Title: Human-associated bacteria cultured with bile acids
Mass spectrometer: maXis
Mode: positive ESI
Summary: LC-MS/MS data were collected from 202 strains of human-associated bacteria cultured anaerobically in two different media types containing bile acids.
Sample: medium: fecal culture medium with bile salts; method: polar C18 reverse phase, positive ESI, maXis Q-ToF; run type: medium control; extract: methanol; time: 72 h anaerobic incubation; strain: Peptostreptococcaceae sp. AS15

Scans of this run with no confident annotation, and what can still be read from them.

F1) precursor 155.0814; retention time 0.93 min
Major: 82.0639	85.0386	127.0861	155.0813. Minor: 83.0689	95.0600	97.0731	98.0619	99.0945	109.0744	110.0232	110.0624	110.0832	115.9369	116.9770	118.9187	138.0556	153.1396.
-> Composition C7H11N2O2+; not identified further. A better scan would help confirm this.

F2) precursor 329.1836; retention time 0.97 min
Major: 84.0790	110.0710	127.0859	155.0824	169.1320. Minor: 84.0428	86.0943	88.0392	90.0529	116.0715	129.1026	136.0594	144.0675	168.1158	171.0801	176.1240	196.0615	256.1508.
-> Ion formula probably C14H25N4O5+. A better scan would help confirm this.
Peak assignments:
196.0615 = C9H10NO4+ (loss of C5H15N3O)
171.0801 = C12H11O+ (loss of C2H14N4O4)
155.0824 = C7H11N2O2+ (loss of C7H14N2O3)
129.1026 = C6H13N2O+
127.0859 = C6H11N2O+
116.0715 = C5H10NO2+
110.0710 = C5H8N3+
88.0392 = C3H6NO2+

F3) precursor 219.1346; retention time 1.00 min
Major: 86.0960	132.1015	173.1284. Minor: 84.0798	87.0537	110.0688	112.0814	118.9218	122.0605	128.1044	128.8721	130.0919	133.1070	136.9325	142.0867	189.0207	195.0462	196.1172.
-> Ion C9H19N2O4+, likely [M+H]+ of C9H18N2O4; structure open. Likely class: Carboxylic acids and derivatives.
Peak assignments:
173.1284 = C8H17N2O2+ (loss of CH2O2)
142.0867 = C7H12NO2+ (loss of C2H7NO2)
132.1015 = C6H14NO2+ (loss of C3H5NO2)
122.0605 = C7H8NO+ (loss of C2H11NO3)
86.0960 = C5H12N+ (loss of C4H7NO4)
84.0798 = C5H10N+ (loss of C4H9NO4)
Chance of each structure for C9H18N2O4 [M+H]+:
Serylleucine, CC(C)CC(NC(=O)C(N)CO)C(=O)O, p=14%
CC(C)CC(NC(=O)C(O)CN)C(=O)O, p=6%
Ser-Ile, CCC(C)C(NC(=O)C(N)CO)C(=O)O, p=5%
other, p=75%

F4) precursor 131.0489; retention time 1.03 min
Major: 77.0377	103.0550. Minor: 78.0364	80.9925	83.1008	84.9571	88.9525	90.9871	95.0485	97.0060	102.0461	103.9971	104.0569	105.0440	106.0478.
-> Composition C9H7O+; not identified further. A better scan would help confirm this.
Peak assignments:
103.0550 = C8H7+ (loss of CO)
102.0461 = C8H6+•
77.0377 = C6H5+ (loss of C3H2O)

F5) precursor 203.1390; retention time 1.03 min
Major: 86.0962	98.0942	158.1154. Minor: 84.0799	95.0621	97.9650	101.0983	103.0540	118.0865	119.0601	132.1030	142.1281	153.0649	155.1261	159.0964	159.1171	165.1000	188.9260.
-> Ion C9H19N2O3+, likely [M+H]+ of C9H18N2O3; structure open. Likely class: Carboxylic acids and derivatives.
Peak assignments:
119.0601 = C7H7N2+ (loss of C2H12O3)
118.0865 = C5H12NO2+ (loss of C4H7NO)
103.0540 = C8H7+ (loss of CH12N2O3)
86.0962 = C5H12N+ (loss of C4H7NO3)
84.0799 = C5H10N+ (loss of C4H9NO3)

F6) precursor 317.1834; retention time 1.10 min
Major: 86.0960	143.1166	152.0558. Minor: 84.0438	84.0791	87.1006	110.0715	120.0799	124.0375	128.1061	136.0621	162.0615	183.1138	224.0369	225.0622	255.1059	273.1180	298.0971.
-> Ion formula probably C13H25N4O5+. A better scan would help confirm this.
Peak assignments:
273.1180 = C10H17N4O5+ (loss of C3H8)
183.1138 = C9H15N2O2+ (loss of C4H10N2O3)
152.0558 = C4H10NO5+ (loss of C9H15N3)
128.1061 = C7H14NO+ (loss of C6H11N3O4)
120.0799 = C8H10N+ (loss of C5H15N3O5)
110.0715 = C5H8N3+
86.0960 = C5H12N+
84.0438 = C4H6NO+
Chance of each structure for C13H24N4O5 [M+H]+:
Gly-Leu-Gln, CC(C)CC(NC(=O)CN)C(=O)NC(CCC(N)=O)C(=O)O, p=11%
Gly-Ile-Gln, CCC(C)C(NC(=O)CN)C(=O)NC(CCC(N)=O)C(=O)O, p=8%
other, p=81%

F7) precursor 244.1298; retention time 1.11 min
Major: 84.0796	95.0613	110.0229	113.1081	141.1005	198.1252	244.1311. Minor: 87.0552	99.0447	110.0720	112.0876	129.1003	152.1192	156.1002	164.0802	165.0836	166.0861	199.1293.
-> Mass differences fit CH2O2 to 198.1252, C5H8O4 to 112.0876. By mass alone: 113.1081 C6H13N2+, 110.0229 C5H4NO2+, 99.0447 C5H7O2+, 95.0613 C5H7N2+, 87.0552 C3H7N2O+.

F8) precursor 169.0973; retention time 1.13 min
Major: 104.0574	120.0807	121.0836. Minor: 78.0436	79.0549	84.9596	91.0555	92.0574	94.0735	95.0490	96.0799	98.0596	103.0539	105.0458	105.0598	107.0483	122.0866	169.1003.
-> Ion formula probably C8H13N2O2+. Much of the strong signal is not assigned to this ion.

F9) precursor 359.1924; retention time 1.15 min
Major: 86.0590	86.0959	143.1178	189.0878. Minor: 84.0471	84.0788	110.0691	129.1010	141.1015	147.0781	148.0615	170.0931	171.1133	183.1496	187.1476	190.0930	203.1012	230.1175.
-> Ion C15H27N4O6+, likely [M+H]+ of C15H26N4O6; structure open. Likely class: Carboxylic acids and derivatives. A better scan would help confirm this.
Peak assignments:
230.1175 = C14H16NO2+ (loss of CH11N3O4)
189.0878 = C7H13N2O4+ (loss of C8H14N2O2)
183.1496 = C10H19N2O+ (loss of C5H8N2O5)
171.1133 = C8H15N2O2+ (loss of C7H12N2O4)
170.0931 = C7H12N3O2+ (loss of C8H15NO4)
147.0781 = C8H9N3+•
143.1178 = C7H15N2O+
141.1015 = C7H13N2O+
86.0959 = C5H12N+
Chance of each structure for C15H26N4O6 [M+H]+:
CC(C)CC(NC(=O)CN)C(=O)N1CC(O)CC1C(=O)NCC(=O)O (in silico), p=8%
CCC(C)C(NC(=O)CN)C(=O)N1CC(O)CC1C(=O)NCC(=O)O (in silico), p=3%
other, p=89%

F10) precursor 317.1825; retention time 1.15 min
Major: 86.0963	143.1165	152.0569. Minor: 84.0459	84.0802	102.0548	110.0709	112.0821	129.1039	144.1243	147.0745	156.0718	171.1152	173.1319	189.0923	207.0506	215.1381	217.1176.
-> Ion formula probably C13H25N4O5+.

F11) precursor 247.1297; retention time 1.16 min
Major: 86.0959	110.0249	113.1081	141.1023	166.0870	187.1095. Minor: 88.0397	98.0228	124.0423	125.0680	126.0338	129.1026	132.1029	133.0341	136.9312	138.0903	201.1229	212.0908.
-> Ion C10H19N2O5+, likely [M+H]+ of C10H18N2O5; structure open. Likely class: Carboxylic acids and derivatives.
Peak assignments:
212.0908 = C10H14NO4+ (loss of H2O + NH3)
201.1229 = C9H17N2O3+ (loss of CH2O2)
166.0870 = C9H12NO2+ (loss of CH7NO3)
141.1023 = C7H13N2O+ (loss of C3H6O4)
138.0903 = C8H12NO+ (loss of C2H7NO4)
132.1029 = C6H14NO2+ (loss of C4H5NO3)
129.1026 = C6H13N2O+ (loss of C4H6O4)
113.1081 = C6H13N2+ (loss of C4H6O5)
98.0228 = C4H4NO2+ (loss of C6H15NO3)
88.0397 = C3H6NO2+ (loss of C7H13NO3)
86.0959 = C5H12N+ (loss of C5H7NO5)
Chance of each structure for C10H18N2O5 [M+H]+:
aspartylleucine, CC(C)CC(NC(=O)C(N)CC(=O)O)C(=O)O, p=20%
Asp-Ile, CCC(C)C(NC(=O)C(N)CC(=O)O)C(=O)O, p=16%
2-[(2-amino-3-carboxypropanoyl)amino]hexanoic acid, CCCCC(NC(=O)C(N)CC(=O)O)C(=O)O, p=5%
other, p=59%

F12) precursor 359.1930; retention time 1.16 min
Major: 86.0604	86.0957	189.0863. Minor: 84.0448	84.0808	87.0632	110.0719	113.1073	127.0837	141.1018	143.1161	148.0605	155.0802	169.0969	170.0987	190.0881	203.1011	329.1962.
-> Ion C15H27N4O6+, likely [M+H]+ of C15H26N4O6; structure open. Likely class: Carboxylic acids and derivatives. A better scan would help confirm this.
Peak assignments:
189.0863 = C7H13N2O4+ (loss of C8H14N2O2)
169.0969 = C8H13N2O2+ (loss of C7H14N2O4)
148.0605 = C5H10NO4+
141.1018 = C7H13N2O+
113.1073 = C6H13N2+
110.0719 = C5H8N3+
86.0957 = C5H12N+
86.0604 = C4H8NO+
84.0808 = C5H10N+
84.0448 = C4H6NO+
Chance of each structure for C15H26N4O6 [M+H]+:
CC(C)CC(NC(=O)CN)C(=O)N1CC(O)CC1C(=O)NCC(=O)O (in silico), p=9%
CCC(C)C(NC(=O)CN)C(=O)N1CC(O)CC1C(=O)NCC(=O)O (in silico), p=4%
other, p=87%

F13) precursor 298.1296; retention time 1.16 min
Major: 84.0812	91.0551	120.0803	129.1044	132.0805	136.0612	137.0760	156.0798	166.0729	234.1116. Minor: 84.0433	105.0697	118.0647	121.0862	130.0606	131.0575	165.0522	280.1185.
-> Ion C14H20NO6+, likely [M+H]+ of C14H19NO6; structure open. A better scan would help confirm this.
Peak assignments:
280.1185 = C14H18NO5+ (loss of H2O)
234.1116 = C13H16NO3+ (loss of CH2O2 + H2O)
156.0798 = C11H10N+ (loss of C3H10O6)
136.0612 = C4H10NO4+ (loss of C10H10O2)
132.0805 = C9H10N+ (loss of C5H10O6)
120.0803 = C8H10N+ (loss of C6H10O6)
118.0647 = C8H8N+ (loss of C6H12O6)
105.0697 = C8H9+ (loss of C6H11NO6)
91.0551 = C7H7+
84.0812 = C5H10N+
Chance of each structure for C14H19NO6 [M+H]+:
O=C(O)C(Cc1ccccc1)NCC(=O)C(O)C(O)CO, p=14%
O=C(O)C(Cc1ccccc1)NCC1(O)OCC(O)C1O, p=11%
other, p=75%

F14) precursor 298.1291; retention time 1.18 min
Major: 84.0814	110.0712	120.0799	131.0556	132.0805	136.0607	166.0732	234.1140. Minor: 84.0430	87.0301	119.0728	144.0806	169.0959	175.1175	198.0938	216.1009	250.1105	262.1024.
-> Composition C14H20NO6+; not identified further. A better scan would help confirm this.

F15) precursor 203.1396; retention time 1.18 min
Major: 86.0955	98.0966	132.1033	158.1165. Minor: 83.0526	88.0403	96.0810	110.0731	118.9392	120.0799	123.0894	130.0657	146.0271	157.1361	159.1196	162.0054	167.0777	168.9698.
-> Ion C9H19N2O3+, likely [M+H]+ of C9H18N2O3; structure open.
